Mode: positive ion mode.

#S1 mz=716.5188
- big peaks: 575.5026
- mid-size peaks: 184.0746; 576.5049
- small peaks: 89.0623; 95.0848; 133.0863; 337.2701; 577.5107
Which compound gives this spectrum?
Composition C39H75NO8P+; not identified further. RT = 8.5 min

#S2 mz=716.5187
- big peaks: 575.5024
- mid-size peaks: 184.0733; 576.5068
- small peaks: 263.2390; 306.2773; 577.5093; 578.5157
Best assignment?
Composition C39H75NO8P+; not identified further. RT = 8.6 min

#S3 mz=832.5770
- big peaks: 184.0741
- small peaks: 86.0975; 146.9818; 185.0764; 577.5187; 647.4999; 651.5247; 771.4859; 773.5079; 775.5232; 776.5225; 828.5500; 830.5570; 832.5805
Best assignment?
Ion C48H83NO8P+, likely [M+H]+ of C48H82NO8P; structure open. Class: Glycerophospholipids. RT = 8.6 min.
Assigned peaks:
86.0975 = C5H12N+
832.5805 = C48H83NO8P+ (precursor)

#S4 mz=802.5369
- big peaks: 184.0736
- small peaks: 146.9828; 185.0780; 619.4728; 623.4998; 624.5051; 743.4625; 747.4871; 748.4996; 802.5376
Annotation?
Probably PC 38:8, C46H76NO8P, as [M+H]+. RT = 8.7 min.
Assigned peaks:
747.4871 = C42H70NO8P+•
802.5376 = C46H77NO8P+ (precursor)

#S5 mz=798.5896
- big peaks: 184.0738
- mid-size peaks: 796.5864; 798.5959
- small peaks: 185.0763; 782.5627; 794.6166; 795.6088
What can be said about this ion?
Tentative composition C45H83NO8P+. RT = 8.7 min

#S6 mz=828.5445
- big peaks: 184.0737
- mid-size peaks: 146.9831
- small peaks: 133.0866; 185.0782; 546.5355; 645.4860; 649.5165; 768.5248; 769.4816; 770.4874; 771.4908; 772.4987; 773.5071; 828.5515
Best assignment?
Tentative composition C46H80NNaO8P+. This scan alone may not settle the call. RT = 8.8 min.
Assigned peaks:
146.9831 = C2H5NaO4P+
769.4816 = C43H71NaO8P+ loss of C3H9N
828.5515 = C46H80NNaO8P+ (precursor)

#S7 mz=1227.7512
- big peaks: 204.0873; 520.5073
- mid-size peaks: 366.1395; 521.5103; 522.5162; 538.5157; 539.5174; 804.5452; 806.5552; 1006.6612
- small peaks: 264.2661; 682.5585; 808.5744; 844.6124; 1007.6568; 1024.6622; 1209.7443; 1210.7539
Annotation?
Ion C60H111N2O23+, likely [M+H]+ of C60H110N2O23; structure open. RT = 8.9 min

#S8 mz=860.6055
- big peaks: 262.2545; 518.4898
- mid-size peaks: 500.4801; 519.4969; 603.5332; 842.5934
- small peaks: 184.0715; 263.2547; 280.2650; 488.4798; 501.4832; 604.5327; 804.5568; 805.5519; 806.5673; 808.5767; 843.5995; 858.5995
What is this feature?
Composition C46H86NO13+; not identified further. RT = 9.0 min

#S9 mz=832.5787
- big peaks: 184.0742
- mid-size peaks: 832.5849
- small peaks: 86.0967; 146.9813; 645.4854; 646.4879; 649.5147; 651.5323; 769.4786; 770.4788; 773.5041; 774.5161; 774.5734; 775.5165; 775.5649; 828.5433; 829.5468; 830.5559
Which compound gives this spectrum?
Ion C48H83NO8P+, likely [M+H]+ of C48H82NO8P; structure open. Class: Glycerophospholipids. RT = 9.1 min.
Assigned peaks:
86.0967 = C5H12N+
645.4854 = C36H70O7P+
775.5165 = C44H74NO8P+•
775.5649 = C46H80O7P+ loss of C2H3NO
832.5849 = C48H83NO8P+ (precursor)

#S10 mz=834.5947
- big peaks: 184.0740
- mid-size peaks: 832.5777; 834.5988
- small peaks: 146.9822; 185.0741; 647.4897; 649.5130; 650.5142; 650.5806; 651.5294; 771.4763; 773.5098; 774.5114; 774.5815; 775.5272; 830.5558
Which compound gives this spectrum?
Probably PC 40:6, C48H84NO8P, as [M+H]+. RT = 9.1 min.
Assigned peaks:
649.5130 = C42H67NO4+•
774.5815 = C46H81NO6P+ loss of C2H4O2
834.5988 = C48H85NO8P+ (precursor)

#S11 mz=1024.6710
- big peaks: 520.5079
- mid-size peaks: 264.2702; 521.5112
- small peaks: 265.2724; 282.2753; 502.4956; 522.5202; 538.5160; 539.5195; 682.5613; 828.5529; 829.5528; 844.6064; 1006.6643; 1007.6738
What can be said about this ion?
Composition C52H98NO18+; not identified further. This scan alone may not settle the call. Much of the strong signal is not assigned to this ion. RT = 9.2 min

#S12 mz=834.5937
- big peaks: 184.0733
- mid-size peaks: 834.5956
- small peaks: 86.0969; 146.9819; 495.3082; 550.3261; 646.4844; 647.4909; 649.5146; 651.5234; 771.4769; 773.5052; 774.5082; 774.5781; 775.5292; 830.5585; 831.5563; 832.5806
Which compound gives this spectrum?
Probably PC 40:6, C48H84NO8P, as [M+H]+. RT = 9.2 min.
Assigned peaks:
86.0969 = C5H12N+
495.3082 = C24H48O8P+
646.4844 = C35H69NO7P+
775.5292 = C45H76O8P+ loss of C3H9N
834.5956 = C48H85NO8P+ (precursor)

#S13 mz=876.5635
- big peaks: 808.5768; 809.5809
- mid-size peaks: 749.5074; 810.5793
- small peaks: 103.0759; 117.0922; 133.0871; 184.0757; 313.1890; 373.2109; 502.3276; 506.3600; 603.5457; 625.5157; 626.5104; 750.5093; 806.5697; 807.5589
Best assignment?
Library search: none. No confident formula. Fragments with one fitting formula: 133.0871 C6H13O3+, 117.0922 C6H13O2+, 103.0759 C5H11O2+. RT = 9.3 min

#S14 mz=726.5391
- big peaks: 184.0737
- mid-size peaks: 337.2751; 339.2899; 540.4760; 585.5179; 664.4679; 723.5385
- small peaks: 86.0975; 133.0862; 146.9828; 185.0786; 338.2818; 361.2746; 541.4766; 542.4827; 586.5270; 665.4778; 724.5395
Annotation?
Tentative composition C41H77NO7P+. Class: Glycerophospholipids. RT = 9.3 min.
Assigned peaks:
86.0975 = C5H12N+
337.2751 = C21H37O3+
339.2899 = C21H39O3+
361.2746 = C23H37O3+

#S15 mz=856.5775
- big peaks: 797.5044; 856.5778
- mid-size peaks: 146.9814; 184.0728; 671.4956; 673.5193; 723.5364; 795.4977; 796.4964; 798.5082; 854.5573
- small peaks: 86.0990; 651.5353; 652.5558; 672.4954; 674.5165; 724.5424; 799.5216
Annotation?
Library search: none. No confident formula. Precursor loses C5H8O4 to 724.5424. RT = 9.3 min

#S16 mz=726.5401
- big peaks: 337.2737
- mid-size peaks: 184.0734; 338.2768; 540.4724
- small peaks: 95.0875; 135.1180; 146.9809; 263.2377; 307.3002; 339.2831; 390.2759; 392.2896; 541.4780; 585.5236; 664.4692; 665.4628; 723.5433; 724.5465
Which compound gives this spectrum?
Composition C41H77NO7P+; not identified further. RT = 9.5 min

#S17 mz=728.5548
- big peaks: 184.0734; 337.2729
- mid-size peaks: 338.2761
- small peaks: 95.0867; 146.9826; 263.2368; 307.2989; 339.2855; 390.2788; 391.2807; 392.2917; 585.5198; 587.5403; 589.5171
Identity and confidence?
Composition C41H79NO7P+; not identified further. This scan alone may not settle the call. RT = 9.6 min

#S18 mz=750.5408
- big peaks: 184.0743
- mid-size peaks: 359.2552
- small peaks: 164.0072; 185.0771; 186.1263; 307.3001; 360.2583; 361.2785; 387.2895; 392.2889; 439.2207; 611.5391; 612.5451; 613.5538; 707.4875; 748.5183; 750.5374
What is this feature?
Tentative composition C43H77NO7P+. This scan alone may not settle the call. RT = 9.6 min.
Assigned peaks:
307.3001 = C21H39O+
387.2895 = C25H39O3+

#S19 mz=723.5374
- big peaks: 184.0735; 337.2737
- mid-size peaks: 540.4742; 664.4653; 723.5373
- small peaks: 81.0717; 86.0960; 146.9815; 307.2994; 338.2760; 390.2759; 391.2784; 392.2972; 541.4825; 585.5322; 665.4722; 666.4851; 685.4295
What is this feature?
Tentatively the lipid SM 34:2;O2 (C39H77N2O6P, [M+Na]+). RT = 9.7 min.
Assigned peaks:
86.0960 = C5H12N+
307.2994 = C19H40NaO+
337.2737 = C19H38NaO3+
390.2759 = C18H42NNaO4P+
392.2972 = C27H38NO+
666.4851 = C36H70NNaO6P+ loss of C3H7N

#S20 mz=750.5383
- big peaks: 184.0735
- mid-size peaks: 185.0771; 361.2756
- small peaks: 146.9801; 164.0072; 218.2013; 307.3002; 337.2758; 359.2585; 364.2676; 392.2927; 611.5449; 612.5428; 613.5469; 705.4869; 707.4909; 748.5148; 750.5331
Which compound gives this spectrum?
Ion C43H77NO7P+, likely [M+H]+ of C43H76NO7P; structure open. Class: Glycerophospholipids. RT = 9.7 min.
Assigned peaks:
307.3002 = C21H39O+
337.2758 = C21H37O3+
359.2585 = C23H35O3+
361.2756 = C23H37O3+
392.2927 = C20H43NO4P+
611.5449 = C41H71O3+
705.4869 = C41H70O7P+ loss of C2H7N

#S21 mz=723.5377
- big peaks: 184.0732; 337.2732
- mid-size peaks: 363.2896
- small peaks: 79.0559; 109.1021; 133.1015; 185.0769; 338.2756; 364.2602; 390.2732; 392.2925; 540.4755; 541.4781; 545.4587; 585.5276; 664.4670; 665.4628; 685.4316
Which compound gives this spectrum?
Tentative composition C39H77N2NaO6P+. This scan alone may not settle the call. RT = 9.8 min.
Assigned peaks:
109.1021 = C8H13+
133.1015 = C10H13+
540.4755 = C34H63NNaO2+

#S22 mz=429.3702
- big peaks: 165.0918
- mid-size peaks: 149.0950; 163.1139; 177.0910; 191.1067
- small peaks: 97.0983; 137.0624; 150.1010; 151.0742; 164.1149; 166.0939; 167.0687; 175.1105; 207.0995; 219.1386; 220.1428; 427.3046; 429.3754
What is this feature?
Composition C29H49O2+; not identified further. Class: Prenol lipids. This scan alone may not settle the call. RT = 10.0 min.
Structure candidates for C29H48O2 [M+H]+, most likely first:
C=C(C)CCCC(C)CCCC(C)CCCC1(C)CCc2c(C)c(O)c(C)c(C)c2O1, p=30%
C=C(C)C(CCC(C)CCCC(C)C)CCC1(C)CCc2c(C)c(O)c(C)c(C)c2O1, p=3%
none of these, p=67%
Assigned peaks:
165.0918 = C10H13O2+
177.0910 = C11H13O2+
191.1067 = C12H15O2+
219.1386 = C14H19O2+
429.3754 = C29H49O2+ (precursor)

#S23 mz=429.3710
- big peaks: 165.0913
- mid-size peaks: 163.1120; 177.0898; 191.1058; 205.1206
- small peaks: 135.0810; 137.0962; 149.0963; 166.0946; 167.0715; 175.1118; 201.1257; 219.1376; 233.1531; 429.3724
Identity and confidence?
Ion C29H49O2+, likely [M+H]+ of C29H48O2; structure open. Class: Prenol lipids. RT = 10.1 min.
Structure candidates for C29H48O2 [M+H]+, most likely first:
C=C(C)CCCC(C)CCCC(C)CCCC1(C)CCc2c(C)c(O)c(C)c(C)c2O1, p=30%
C=C(C)C(CCC(C)CCCC(C)C)CCC1(C)CCc2c(C)c(O)c(C)c(C)c2O1, p=3%
none of these, p=67%
Assigned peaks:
135.0810 = C9H11O+
137.0962 = C9H13O+
149.0963 = C10H13O+
163.1120 = C11H15O+
165.0913 = C10H13O2+
175.1118 = C12H15O+
429.3724 = C29H49O2+ (precursor)

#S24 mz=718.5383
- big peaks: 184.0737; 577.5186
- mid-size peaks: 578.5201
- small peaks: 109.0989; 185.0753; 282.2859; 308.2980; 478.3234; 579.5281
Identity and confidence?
Composition C39H77NO8P+; not identified further. Class: Glycerophospholipids. RT = 10.2 min.
Assigned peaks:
308.2980 = C20H38NO+

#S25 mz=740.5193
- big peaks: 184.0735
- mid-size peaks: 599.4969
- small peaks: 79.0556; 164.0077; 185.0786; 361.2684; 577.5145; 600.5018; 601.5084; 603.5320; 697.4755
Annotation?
Composition C41H75NO8P+; not identified further. This scan alone may not settle the call. RT = 10.2 min.
Assigned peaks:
79.0556 = C6H7+
600.5018 = C38H66NO4+

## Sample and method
Species: Homo sapiens
Mass spectrometer: maXis
Material: blood serum
Clinical group: inflammatory bowel disease
Data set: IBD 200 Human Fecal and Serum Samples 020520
Keywords: human, fecal, IBD
